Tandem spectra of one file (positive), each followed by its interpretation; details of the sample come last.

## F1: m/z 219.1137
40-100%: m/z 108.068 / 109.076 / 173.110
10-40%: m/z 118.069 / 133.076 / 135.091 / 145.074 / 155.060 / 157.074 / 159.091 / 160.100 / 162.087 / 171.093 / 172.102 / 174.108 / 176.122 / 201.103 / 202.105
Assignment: Ion C12H15N2O2+, likely [M+H]+ of C12H14N2O2; structure open. Eluted at 3.8 min.
Assigned peaks: 201.103: C12H13N2O+ loss of H2O; 171.093: C11H11N2+ loss of CH4O2; 160.100: C10H12N2+•; 159.091: C10H11N2+ loss of C2H4O2; 155.060: C10H7N2+ loss of C2H8O2; 135.091: C8H11N2+ loss of C4H4O2; 133.076: C8H9N2+ loss of C4H6O2; 109.076: C6H9N2+; 108.068: C6H8N2+•

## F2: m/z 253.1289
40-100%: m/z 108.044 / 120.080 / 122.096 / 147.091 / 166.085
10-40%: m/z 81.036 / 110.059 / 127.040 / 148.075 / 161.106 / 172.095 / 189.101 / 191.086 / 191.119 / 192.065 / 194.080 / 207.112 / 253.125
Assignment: Small ions: 122.096 C8H12N+, 120.080 C8H10N+. Formula candidates: C11H17N4O3+, score 0.48. Eluted at 3.1 min.

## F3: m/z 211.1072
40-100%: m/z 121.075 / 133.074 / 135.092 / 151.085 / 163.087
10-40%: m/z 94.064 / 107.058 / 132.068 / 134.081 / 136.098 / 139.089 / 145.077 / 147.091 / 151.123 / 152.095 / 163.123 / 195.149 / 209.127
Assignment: Ion formula probably C10H15N2O3+. Eluted at 3.5 min.
Assigned peaks: 163.087: C9H11N2O+ loss of CH4O2; 152.095: C8H12N2O+•; 147.091: C9H11N2+ loss of CH2O2 + H2O; 145.077: C9H9N2+ loss of CH6O3; 135.092: C8H11N2+ loss of C2H4O3; 134.081: C5H12NO3+ loss of C5H3N; 132.068: C8H8N2+•; 121.075: C7H9N2+ loss of C3H6O3; 94.064: C6H8N+

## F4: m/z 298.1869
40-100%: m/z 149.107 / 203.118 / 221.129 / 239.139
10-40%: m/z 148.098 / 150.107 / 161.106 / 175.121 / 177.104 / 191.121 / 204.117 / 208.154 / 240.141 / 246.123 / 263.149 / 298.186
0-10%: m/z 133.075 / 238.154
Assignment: Ion formula probably C13H24N5O3+. Eluted at 3.4 min.
Assigned peaks: 298.186: precursor; 263.149: C13H19N4O2+ loss of H2O + NH3; 239.139: C12H19N2O3+ loss of CH5N3; 238.154: C12H20N3O2+ loss of CH4N2O; 221.129: C12H17N2O2+ loss of CH7N3O; 208.154: C10H18N5+ loss of C3H6O3; 203.118: C12H15N2O+ loss of CH9N3O2; 149.107: C9H13N2+; 148.098: C9H12N2+•; 133.075: C8H9N2+

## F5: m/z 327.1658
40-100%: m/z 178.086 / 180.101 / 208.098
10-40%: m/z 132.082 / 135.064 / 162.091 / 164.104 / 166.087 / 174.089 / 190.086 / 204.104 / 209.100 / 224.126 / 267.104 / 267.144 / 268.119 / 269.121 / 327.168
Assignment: Precursor loses C2H4O2 to 267.144. Small ions: 166.087 C9H12NO2+. Formula candidates: C14H23N4O5+, score 0.09. Eluted at 3.4 min.

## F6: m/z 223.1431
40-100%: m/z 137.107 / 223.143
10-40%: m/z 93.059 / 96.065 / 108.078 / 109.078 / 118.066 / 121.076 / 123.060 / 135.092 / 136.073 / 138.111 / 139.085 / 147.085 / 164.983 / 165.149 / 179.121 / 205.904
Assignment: The ion is C12H19N2O2+. A better scan would help confirm this. Eluted at 3.1 min.

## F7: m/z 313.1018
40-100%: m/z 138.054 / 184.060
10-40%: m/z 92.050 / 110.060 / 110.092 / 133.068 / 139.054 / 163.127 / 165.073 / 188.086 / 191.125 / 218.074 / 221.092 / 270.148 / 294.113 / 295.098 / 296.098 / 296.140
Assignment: Precursor loses C5H7NO3 to 184.060. Small ions: 92.050 C6H6N+. Eluted at 3.5 min.

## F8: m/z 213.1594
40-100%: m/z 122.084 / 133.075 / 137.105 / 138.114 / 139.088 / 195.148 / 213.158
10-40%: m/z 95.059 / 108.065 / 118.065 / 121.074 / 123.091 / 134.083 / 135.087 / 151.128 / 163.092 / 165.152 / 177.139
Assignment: Ion C11H21N2O2+, likely [M+H]+ of C11H20N2O2; structure open. Eluted at 3.5 min.

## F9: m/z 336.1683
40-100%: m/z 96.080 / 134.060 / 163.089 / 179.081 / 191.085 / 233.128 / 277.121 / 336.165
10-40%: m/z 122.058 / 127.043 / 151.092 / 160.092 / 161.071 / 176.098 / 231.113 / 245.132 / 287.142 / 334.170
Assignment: No annotation. Eluted at 4.2 min.

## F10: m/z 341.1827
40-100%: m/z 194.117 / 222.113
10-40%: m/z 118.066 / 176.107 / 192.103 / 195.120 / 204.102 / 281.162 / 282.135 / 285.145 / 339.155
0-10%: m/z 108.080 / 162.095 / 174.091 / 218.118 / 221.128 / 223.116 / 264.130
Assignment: Precursor loses C2H4O2 to 281.162. Small ions: 118.066 C8H8N+, 108.080 C7H10N+. Formula candidates: C15H25N4O5+, score 0.37. Eluted at 3.8 min.

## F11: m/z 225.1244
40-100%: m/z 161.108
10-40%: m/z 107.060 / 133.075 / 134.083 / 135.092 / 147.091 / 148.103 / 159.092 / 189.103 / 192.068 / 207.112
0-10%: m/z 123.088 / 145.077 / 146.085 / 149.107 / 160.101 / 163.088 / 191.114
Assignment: Ion formula probably C11H17N2O3+. Eluted at 3.9 min.
Assigned peaks: 207.112: C11H15N2O2+ loss of H2O; 189.103: C11H13N2O+ loss of 2 H2O; 161.108: C10H13N2+ loss of CH2O2 + H2O; 159.092: C10H11N2+ loss of CH6O3; 149.107: C9H13N2+ loss of C2H4O3; 147.091: C9H11N2+ loss of C2H6O3; 145.077: C9H9N2+ loss of C2H8O3; 135.092: C8H11N2+ loss of C3H6O3; 134.083: C8H10N2+•; 133.075: C8H9N2+ loss of C3H8O3; 107.060: C6H7N2+

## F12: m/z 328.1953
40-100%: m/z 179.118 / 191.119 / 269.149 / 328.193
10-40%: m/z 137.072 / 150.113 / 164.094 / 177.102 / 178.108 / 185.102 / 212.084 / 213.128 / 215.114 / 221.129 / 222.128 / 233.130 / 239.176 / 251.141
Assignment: No annotation. Eluted at 3.1 min.

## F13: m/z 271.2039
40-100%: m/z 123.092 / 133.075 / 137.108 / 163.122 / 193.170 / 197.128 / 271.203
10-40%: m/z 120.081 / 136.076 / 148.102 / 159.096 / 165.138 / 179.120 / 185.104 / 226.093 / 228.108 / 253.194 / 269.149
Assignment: Precursor loses H2O to 253.194. Small ions: 137.108 C8H13N2+, 123.092 C7H11N2+. Eluted at 4.2 min.

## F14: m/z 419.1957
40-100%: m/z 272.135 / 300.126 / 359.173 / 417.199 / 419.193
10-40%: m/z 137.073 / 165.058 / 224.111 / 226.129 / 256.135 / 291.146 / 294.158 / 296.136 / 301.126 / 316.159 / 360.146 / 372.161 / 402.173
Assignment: Precursor loses C2H4O2 to 359.173. Formula candidates: C17H31N4O6S+, score 0.33. Eluted at 4.2 min.

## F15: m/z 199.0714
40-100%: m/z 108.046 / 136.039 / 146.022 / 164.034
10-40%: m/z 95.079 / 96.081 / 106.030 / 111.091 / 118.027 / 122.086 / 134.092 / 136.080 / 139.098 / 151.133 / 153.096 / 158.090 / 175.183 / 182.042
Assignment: The ion is C8H11N2O4+. Eluted at 3.5 min.
Chance of each structure for C8H7NO4 [M+NH4]+: 0.24 DIBOA, O=C1C(O)Oc2ccccc2N1O; 0.76 not listed
Assigned peaks: 164.034: C8H6NO3+ loss of H2O + NH3; 136.039: C7H6NO2+ loss of CH5NO2; 111.091: C6H11N2+ loss of C2O4; 96.081: C6H10N+

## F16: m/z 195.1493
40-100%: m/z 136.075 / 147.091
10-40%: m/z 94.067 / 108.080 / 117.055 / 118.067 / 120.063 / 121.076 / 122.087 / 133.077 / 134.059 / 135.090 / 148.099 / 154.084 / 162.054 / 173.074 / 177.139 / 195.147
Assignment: Ion formula probably C11H19N2O+. Eluted at 3.8 min.

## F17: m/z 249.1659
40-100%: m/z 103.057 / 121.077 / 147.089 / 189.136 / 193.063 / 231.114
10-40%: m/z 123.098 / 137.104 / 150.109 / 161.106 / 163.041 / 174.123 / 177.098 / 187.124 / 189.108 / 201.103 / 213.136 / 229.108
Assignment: Small ions: 174.123 C7H16N3O2+. Eluted at 4.3 min.

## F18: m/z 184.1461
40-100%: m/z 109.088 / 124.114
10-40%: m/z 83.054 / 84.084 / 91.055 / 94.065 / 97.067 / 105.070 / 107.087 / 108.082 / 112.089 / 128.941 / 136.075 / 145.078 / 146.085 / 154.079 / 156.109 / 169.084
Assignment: Small ions: 108.082 C7H10N+, 94.065 C6H8N+. Eluted at 4.2 min.

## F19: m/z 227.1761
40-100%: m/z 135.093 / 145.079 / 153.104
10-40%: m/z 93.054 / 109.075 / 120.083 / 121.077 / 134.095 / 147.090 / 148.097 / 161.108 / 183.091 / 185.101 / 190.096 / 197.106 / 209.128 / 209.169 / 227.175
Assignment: The ion is C12H23N2O2+. A better scan would help confirm this. Some main peaks are unassigned, so the spectrum may be mixed. Eluted at 3.9 min.

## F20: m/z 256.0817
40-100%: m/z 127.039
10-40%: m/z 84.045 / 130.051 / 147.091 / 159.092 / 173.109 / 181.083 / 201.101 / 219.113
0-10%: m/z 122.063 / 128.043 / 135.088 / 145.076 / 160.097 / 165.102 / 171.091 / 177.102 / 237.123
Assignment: Ion C11H14NO6+, likely [M+H]+ of C11H13NO6; structure open. Eluted at 3.5 min.
Assigned peaks: 130.051: C5H8NO3+; 127.039: C6H7O3+; 84.045: C4H6NO+

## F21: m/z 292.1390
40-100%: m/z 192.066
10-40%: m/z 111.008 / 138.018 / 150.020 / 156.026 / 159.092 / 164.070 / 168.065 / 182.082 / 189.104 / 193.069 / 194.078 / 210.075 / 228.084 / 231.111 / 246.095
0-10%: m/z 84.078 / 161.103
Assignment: Precursor loses C2H6O to 246.095. Eluted at 3.6 min.

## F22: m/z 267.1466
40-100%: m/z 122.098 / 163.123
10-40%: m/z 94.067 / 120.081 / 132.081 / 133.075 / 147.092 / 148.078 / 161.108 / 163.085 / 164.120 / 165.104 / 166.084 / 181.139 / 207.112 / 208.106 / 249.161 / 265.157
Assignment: Small ions: 132.081 C9H10N+, 120.081 C8H10N+. Eluted at 3.9 min.

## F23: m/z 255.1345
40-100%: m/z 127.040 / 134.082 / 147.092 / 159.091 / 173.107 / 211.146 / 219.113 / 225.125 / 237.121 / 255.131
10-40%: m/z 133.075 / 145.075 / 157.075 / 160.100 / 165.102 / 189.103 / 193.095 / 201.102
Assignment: Ion formula probably C12H19N2O4+. Eluted at 3.7 min.
Assigned peaks: 255.131: precursor; 237.121: C12H17N2O3+ loss of H2O; 219.113: C12H15N2O2+ loss of 2 H2O; 201.102: C12H13N2O+ loss of 3 H2O; 189.103: C11H13N2O+ loss of CH6O3; 173.107: C11H13N2+ loss of CH6O4; 165.102: C9H13N2O+ loss of C3H6O3; 160.100: C10H12N2+•; 159.091: C10H11N2+ loss of C2H8O4; 157.075: C10H9N2+ loss of C2H10O4; 147.092: C9H11N2+; 145.075: C9H9N2+; 134.082: C5H12NO3+; 133.075: C8H9N2+; 127.040: C6H7O3+

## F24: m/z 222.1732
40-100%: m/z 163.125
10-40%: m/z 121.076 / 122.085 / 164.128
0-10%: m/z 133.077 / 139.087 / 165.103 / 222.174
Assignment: Ion formula probably C11H20N5+. A better scan would help confirm this. Eluted at 4.1 min.

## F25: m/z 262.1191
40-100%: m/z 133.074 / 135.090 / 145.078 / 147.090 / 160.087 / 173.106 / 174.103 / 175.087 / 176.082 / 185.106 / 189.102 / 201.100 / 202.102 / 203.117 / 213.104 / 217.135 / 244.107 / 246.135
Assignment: Ion formula probably C13H16N3O3+. Eluted at 3.8 min.
Assigned peaks: 244.107: C13H14N3O2+ loss of H2O; 203.117: C12H15N2O+ loss of CHNO2; 189.102: C11H13N2O+ loss of C2H3NO2; 185.106: C12H13N2+ loss of CH3NO3; 176.082: C9H10N3O+ loss of C4H6O2; 175.087: C10H11N2O+ loss of C3H5NO2; 174.103: C10H12N3+ loss of C3H4O3; 173.106: C11H13N2+ loss of C2H3NO3; 160.087: C9H10N3+

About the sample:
Species: Solanum tuberosum
Acquired on: maXis Impact
Method: C18 reversed-phase, positive polarity, maXis Impact
Flesh color: Purple
Material: potato tuber
Strain: All Blue
Treatment: Chips
Study: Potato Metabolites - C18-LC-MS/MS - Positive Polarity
Keywords: Potato metabolites
MassIVE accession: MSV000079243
